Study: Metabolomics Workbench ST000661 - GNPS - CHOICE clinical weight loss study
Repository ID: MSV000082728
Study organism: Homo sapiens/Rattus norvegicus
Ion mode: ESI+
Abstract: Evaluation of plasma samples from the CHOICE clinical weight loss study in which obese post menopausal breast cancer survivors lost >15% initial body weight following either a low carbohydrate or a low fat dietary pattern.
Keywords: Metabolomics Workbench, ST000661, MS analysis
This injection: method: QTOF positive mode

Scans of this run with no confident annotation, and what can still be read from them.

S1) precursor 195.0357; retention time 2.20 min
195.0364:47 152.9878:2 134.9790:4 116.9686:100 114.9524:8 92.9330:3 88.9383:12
Likely inorganic or metal-containing ion. Estimated probability 0.80.

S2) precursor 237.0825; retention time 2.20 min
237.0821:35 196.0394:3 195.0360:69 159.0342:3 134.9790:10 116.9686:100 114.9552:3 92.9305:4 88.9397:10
Reads as calcium adduct ion (CaC8H21O3S+). Estimated probability 0.93.

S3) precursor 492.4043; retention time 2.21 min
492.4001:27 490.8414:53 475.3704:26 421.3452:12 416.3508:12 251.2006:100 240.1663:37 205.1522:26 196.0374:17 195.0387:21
Tentative composition C30H54NO4+. A better scan would help confirm this.
